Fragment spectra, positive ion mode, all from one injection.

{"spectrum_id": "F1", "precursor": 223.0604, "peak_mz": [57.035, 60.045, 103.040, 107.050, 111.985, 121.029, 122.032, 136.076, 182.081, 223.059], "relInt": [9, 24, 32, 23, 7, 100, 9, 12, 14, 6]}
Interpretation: Low-mass fragments fit 107.050 C7H7O+, 103.040 C4H7O3+. tR 201 s.

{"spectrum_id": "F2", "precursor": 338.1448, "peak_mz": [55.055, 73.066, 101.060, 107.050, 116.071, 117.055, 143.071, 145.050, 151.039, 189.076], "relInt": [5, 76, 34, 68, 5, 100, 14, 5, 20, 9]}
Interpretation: Low-mass fragments fit 117.055 C5H9O3+, 107.050 C7H7O+, 101.060 C5H9O2+. tR 202 s.

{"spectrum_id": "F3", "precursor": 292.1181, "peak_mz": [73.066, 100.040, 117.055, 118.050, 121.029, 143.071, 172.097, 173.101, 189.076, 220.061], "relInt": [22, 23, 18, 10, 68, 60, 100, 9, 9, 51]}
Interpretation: Candidate ion formulas, none certain: C15H18NO5+ 0.79. The first would be C15H17NO5 as [M+H]+. If C15H18NO5+: fragments: 220.061 C11H10NO4+, 189.076 C8H13O5+, 172.097 C8H14NO3+, 121.029 C7H5O2+, 118.050 C4H8NO3+, 117.055 C5H9O3+, 100.040 C4H6NO2+, 73.066 C4H9O+. tR 203 s.

{"spectrum_id": "F4", "precursor": 300.1347, "peak_mz": [70.065, 86.096, 120.081, 155.082, 167.082, 175.087, 261.123, 282.124, 283.127, 300.135], "relInt": [19, 21, 19, 23, 24, 30, 38, 100, 20, 92], "assignment": ["C4H8N+", "C5H12N+", "C8H10N+", "C7H11N2O2+", "C8H11N2O2+", "C10H11N2O+", "C14H17N2O3+ (loss of C2HN)", "C16H16N3O2+ (loss of H2O)", "", "C16H18N3O3+ (precursor)"]}
Interpretation: Likely formula C16H17N3O3 ([M+H]+, ion C16H18N3O3+). Confidence 0.75. tR 203 s.
Chance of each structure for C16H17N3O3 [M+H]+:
- O=C1C2CC3(O)c4ccccc4NC3N2C(=O)C2CCCN12 0.43
- none of these 0.57

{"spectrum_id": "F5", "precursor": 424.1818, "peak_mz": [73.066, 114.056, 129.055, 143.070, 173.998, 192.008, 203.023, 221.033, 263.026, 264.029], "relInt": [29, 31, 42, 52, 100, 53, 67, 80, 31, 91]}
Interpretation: Low-mass fragments fit 129.055 C6H9O3+, 114.056 C5H8NO2+, 73.066 C4H9O+. tR 204 s.

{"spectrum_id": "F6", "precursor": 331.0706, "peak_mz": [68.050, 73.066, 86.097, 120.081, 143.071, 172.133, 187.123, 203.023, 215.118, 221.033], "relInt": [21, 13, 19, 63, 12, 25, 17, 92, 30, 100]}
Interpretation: Low-mass fragments fit 120.081 C8H10N+, 86.097 C5H12N+. tR 204 s.

{"spectrum_id": "F7", "precursor": 278.1239, "peak_mz": [73.066, 86.097, 101.061, 107.050, 129.055, 136.076, 143.071, 146.027, 166.048, 231.015], "relInt": [69, 23, 35, 36, 23, 58, 100, 27, 27, 33], "assignment": ["C4H9O+", "", "C5H9O2+", "C7H7O+", "C6H9O3+", "", "", "", "", ""]}
Interpretation: Ion formula probably C11H20NO7+. This scan alone may not settle the call. Confidence 0.58. tR 204 s.

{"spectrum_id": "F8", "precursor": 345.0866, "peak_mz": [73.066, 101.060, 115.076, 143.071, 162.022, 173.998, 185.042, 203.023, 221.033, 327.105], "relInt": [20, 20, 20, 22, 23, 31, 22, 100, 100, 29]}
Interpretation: Low-mass fragments fit 115.076 C6H11O2+, 101.060 C5H9O2+. Candidate ion formulas, none certain: C12H17N4O6S+ 0.12. tR 205 s.

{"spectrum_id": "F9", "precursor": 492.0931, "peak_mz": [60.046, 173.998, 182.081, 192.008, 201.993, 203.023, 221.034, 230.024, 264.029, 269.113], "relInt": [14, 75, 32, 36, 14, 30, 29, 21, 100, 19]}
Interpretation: No confident match or formula. tR 205 s.

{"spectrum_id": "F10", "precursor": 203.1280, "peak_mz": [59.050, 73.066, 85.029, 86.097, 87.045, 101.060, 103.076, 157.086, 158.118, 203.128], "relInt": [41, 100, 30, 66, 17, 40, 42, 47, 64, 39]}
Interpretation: Neutral losses: C2H6O to 157.086. Low-mass fragments fit 103.076 C5H11O2+, 101.060 C5H9O2+, 87.045 C4H7O2+, 86.097 C5H12N+, 85.029 C4H5O2+. tR 205 s.

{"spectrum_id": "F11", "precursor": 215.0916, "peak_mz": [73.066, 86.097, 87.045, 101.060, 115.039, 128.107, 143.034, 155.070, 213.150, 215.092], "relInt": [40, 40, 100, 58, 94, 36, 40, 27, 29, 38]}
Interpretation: Neutral losses: C2H4O2 to 155.070. Low-mass fragments fit 115.039 C5H7O3+, 101.060 C5H9O2+, 87.045 C4H7O2+. tR 205 s.

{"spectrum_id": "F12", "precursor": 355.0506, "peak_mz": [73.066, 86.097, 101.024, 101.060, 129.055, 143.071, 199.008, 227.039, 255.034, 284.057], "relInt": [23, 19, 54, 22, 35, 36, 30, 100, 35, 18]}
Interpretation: Low-mass fragments fit 129.055 C6H9O3+, 101.060 C5H9O2+, 101.024 C4H5O3+, 86.097 C5H12N+. Candidate ion formulas, none certain: C15H16ClN2O4S+ 0.29. tR 206 s.

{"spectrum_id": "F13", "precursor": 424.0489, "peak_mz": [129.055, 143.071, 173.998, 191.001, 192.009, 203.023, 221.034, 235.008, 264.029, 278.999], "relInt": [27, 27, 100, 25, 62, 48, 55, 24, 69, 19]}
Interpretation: Low-mass fragments fit 129.055 C6H9O3+. Candidate ion formulas, none certain: C13H20N3O7P2S+ 0.15. tR 206 s.

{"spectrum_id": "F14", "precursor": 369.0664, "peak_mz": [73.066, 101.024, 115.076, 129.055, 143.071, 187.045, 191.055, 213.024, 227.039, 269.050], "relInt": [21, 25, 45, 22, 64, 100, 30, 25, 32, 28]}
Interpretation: Low-mass fragments fit 129.055 C6H9O3+, 115.076 C6H11O2+, 101.024 C4H5O3+. tR 206 s.

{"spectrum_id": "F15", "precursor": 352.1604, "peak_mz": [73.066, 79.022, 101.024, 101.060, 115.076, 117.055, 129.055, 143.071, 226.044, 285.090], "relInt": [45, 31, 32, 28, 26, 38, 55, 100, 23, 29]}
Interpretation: Low-mass fragments fit 129.055 C6H9O3+, 117.055 C5H9O3+, 115.076 C6H11O2+, 101.060 C5H9O2+, 101.024 C4H5O3+. tR 206 s.

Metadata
Species: Fusarium fujikuroi
Acquired on: Q Exactive
Treatment: conditioned medium of R. solanacearum GMI1000 (ralsolamycin producer)
Medium: high-nitrogen ICI medium (60 mM NH4NO3)
Material: culture extract
Data set: Fusarium
Keywords: Co-Culture 10% ICI 100% ICI
